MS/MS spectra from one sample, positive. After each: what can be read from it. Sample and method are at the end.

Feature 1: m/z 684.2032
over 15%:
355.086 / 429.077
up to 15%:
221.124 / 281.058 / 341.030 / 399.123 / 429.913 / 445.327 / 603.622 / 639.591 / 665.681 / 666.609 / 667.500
Reads as siloxane background ion. A better scan would help confirm this. (p = 0.93). It comes off at 2009 s.

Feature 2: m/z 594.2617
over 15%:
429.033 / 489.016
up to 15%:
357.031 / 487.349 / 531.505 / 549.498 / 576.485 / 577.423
Reads as siloxane background ion. A better scan would help confirm this. (p = 0.93). It comes off at 2012 s.

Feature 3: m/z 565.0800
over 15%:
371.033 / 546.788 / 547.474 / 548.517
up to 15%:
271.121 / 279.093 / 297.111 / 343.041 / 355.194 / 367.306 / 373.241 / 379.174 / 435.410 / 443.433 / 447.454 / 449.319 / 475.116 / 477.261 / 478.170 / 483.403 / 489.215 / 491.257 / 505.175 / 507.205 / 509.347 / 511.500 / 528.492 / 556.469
Ion formula probably C16H27N2O16P2+. A better scan would help confirm this. It comes off at 2014 s.

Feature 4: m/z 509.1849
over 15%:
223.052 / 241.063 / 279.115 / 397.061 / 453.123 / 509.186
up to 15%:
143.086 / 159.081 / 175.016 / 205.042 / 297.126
Reads as metal adduct ion. (p = 0.66). It comes off at 2041 s.

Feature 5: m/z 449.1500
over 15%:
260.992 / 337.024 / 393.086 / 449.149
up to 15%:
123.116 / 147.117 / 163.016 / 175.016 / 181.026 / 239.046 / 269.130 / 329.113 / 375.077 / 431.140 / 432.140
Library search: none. No confident formula. Mass differences fit C4H8 to 393.086. By mass alone: 147.117 C11H15+. It comes off at 2059 s.

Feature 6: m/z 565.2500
over 15%:
215.143 [C15H19O+] / 223.052 [C11H12O3P+] / 271.206 [C19H27O+] / 279.115 [C15H20O3P+] / 335.176 / 453.121 [C21H27O7P2+] / 509.187 [C25H35O7P2+] / 565.252 [C29H43O7P2+ (precursor)]
up to 15%:
100.886 / 126.844 / 126.862 / 159.081 [C11H11O+] / 195.048 / 209.103 / 213.165 [C16H21+] / 234.223 / 241.062 [C11H14O4P+] / 243.174 [C17H23O+] / 377.089 / 397.059 [C17H19O7P2+] / 462.026 / 497.025 / 508.344
Ion formula probably C29H43O7P2+. (p = 0.58). It comes off at 2079 s.

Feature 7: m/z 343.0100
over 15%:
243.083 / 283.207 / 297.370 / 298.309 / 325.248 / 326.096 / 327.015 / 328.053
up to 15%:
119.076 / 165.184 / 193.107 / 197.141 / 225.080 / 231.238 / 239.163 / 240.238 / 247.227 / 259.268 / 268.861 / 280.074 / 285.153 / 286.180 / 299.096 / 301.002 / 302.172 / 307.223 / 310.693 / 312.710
Reads as inorganic or metal-containing ion. A better scan would help confirm this. (p = 0.77). It comes off at 2120 s.

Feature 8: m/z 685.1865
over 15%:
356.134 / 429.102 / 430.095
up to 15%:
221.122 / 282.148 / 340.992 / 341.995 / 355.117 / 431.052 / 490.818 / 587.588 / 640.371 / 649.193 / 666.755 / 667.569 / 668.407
Reads as siloxane background ion. A better scan would help confirm this. (p = 0.93). It comes off at 2127 s.

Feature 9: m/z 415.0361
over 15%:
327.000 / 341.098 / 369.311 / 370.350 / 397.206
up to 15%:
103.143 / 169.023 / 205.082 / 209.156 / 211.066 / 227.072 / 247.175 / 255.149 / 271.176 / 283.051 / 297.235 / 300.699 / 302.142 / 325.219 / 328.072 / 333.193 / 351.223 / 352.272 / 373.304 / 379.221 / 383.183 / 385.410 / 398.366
Reads as inorganic or metal-containing ion. A better scan would help confirm this. (p = 0.78). It comes off at 2143 s.

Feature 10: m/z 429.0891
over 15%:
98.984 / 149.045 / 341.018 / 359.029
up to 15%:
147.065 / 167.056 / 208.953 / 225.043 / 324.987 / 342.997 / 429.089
Reads as siloxane background ion. (p = 0.95). It comes off at 2164 s.

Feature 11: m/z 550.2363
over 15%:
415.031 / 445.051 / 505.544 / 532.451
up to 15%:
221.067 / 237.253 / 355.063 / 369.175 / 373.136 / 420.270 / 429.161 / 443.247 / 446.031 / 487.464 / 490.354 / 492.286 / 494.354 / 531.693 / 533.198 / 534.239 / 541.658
Reads as siloxane background ion. A better scan would help confirm this. (p = 0.93). It comes off at 2171 s.

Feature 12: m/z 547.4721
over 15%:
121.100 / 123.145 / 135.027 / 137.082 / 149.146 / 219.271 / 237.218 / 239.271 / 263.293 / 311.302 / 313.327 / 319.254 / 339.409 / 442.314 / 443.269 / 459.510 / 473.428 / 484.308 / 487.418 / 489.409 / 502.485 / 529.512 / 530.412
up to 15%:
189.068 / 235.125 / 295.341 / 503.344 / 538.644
Composition C35H63O4+; not identified further. A better scan would help confirm this. Much of the strong signal is not assigned to this ion. It comes off at 2182 s.

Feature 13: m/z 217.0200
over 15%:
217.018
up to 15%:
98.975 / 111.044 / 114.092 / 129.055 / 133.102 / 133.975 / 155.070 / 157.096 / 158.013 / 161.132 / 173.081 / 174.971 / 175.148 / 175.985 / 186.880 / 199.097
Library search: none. No confident formula. It comes off at 2193 s.

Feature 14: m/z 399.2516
over 15%:
255.114 / 299.124 [C11H24O7P+]
up to 15%:
128.936 / 198.996 / 273.154 / 381.234
Likely Tri(butoxyethyl)phosphate, CCCCOCCOP(=O)(OCCOCCCC)OCCOCCCC (C18H39O7P, [M+H]+). Class: Organic phosphoric acids and derivatives. A better scan would help confirm this. (p = 0.85). It comes off at 2212 s.
Structure candidates for C18H39O7P [M+H]+, most likely first: Tri(butoxyethyl)phosphate, CCCCOCCOP(=O)(OCCOCCCC)OCCOCCCC (85%); not listed (15%)

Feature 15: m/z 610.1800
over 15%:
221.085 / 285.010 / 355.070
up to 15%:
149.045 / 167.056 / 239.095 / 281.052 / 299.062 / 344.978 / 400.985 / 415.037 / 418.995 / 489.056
Reads as siloxane background ion. A better scan would help confirm this. (p = 0.80). It comes off at 2251 s.

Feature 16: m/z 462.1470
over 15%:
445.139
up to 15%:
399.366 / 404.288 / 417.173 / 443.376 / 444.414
Reads as siloxane background ion. A better scan would help confirm this. (p = 0.93). It comes off at 2256 s.

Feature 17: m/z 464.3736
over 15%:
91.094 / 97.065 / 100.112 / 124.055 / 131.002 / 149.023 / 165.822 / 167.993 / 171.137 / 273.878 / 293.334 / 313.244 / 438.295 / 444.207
Composition C28H50NO4+; not identified further. It comes off at 2267 s.

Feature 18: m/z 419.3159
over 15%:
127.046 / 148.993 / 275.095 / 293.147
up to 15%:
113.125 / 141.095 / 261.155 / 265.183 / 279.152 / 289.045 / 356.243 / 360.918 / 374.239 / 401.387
Ion formula probably C26H43O4+. A better scan would help confirm this. Much of the strong signal is not assigned to this ion. It comes off at 2340 s.

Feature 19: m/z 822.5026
over 15%:
368.158 [C18H23N3NaO4+] / 386.173 / 586.358 [C31H51N2NaO7+•] / 587.383 / 604.363 / 766.516
up to 15%:
270.123 / 325.165 [C17H25O6+] / 370.230 / 382.173 [C19H25N3NaO4+] / 548.375 / 588.410 / 601.451 / 605.422 [C39H57O5+] / 765.499 / 767.518 / 804.613
C48H69N3NaO7+; most likely C48H69N3O7 as [M+Na]+. No structure assigned. A better scan would help confirm this. (p = 0.83). It comes off at 2344 s.
Structure candidates for C48H69N3O7 [M+Na]+, most likely first: CC(C)(C)c1cc(Cn2c(=O)n(Cc3cc(C(C)(C)C)c(O)c(C(C)(C)C)c3)c(=O)n(Cc3cc(C(C)(C)C)c(O)c(C(C)(C)CO)c3)c2=O)cc(C(C)(C)C)c1O (in silico) (5%); CC(C)(C)c1cc(Cn2c(=O)n(Cc3cc(C(C)(C)C)c(O)c(C(C)(C)C)c3)c(=O)n(C(O)c3cc(C(C)(C)C)c(O)c(C(C)(C)C)c3)c2=O)cc(C(C)(C)C)c1O (in silico) (3%); CC(C)(C)c1cc(Cn2c(=O)n(Cc3cc(C(C)(C)C)c(O)c(C(C)(C)C)c3)c(=O)n(Cc3cc(C(C)(C)C)c(O)c(C(C)(C)C)c3O)c2=O)cc(C(C)(C)C)c1O (in silico) (3%); not listed (89%)

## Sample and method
Sample origin: Mus musculus
Instrument: LTQ Orbitrap Velos
Time: 4 days
Material: lung
Method: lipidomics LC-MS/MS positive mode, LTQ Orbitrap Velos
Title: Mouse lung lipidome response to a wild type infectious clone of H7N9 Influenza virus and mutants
